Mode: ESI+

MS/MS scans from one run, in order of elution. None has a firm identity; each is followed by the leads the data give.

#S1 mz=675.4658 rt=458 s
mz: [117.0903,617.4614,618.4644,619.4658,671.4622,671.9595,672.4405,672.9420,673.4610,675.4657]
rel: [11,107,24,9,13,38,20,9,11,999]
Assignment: Ion formula probably C34H68NaO11+. Another ion of the same compound would help confirm this.
Peaks: 117.0903 C6H13O2+

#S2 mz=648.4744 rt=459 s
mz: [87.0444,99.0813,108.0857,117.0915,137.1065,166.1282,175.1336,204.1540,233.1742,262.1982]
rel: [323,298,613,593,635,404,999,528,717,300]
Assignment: Fragments with one fitting formula: 117.0915 C6H13O2+, 87.0444 C4H7O2+. No confident formula. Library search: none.

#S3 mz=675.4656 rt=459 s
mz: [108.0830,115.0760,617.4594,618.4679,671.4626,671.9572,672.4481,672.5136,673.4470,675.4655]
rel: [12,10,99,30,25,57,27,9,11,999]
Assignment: Ion formula probably C34H68NaO11+. Another ion of the same compound would help confirm this.

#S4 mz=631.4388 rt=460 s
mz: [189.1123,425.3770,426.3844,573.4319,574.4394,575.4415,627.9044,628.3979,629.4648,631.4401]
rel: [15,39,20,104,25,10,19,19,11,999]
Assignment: [M+Na]+ of C32H64O10; a weak lead is CCCCCCCCCCCCCCCCOCCOCCOCCOCCOCCOCCOCCOCC(=O)O or something close to it. This scan alone may not settle the call.
Peaks: 189.1123 C9H17O4+; 425.3770 C30H49O+; 426.3844 C30H50O+•; 573.4319 C30H62NaO8+ loss of C2H2O2; 631.4401 precursor
Chance of each structure for C32H64O10 [M+Na]+: CCCCCCCCCCCCCCCCOCCOCCOCCOCCOCCOCCOCCOCC(=O)O, p=65%; other, p=35%

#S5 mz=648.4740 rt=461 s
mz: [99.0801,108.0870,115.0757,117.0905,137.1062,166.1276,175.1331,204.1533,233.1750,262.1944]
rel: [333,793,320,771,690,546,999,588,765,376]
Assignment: Fragments with one fitting formula: 115.0757 C6H11O2+, 99.0801 C6H11O+. No confident formula. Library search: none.

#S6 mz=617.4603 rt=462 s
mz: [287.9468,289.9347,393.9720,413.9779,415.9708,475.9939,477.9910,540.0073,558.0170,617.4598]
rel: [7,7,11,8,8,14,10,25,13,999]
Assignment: The ion is C32H66NaO9+. Another ion of the same compound would help confirm this.

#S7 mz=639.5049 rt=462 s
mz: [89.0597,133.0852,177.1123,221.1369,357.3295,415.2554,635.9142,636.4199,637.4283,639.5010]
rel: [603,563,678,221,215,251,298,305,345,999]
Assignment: Ion formula probably C34H71O10+. This scan alone may not settle the call.

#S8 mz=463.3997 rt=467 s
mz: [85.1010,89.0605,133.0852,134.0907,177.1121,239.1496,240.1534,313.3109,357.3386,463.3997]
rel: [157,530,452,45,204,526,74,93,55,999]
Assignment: [M+H]+ of C26H54O6; a weak lead is 2-[2-[2-[2-(2-hexadecoxyethoxy)ethoxy]ethoxy]ethoxy]ethanol, CCCCCCCCCCCCCCCCOCCOCCOCCOCCOCCO or something close to it. Class: Organooxygen compounds.
Peaks: 85.1010 C6H13+; 239.1496 C10H23O6+; 313.3109 C20H41O2+; 463.3997 precursor
Chance of each structure for C26H54O6 [M+H]+: 2-[2-[2-[2-(2-hexadecoxyethoxy)ethoxy]ethoxy]ethoxy]ethanol, CCCCCCCCCCCCCCCCOCCOCCOCCOCCOCCO, p=42%; other, p=58%
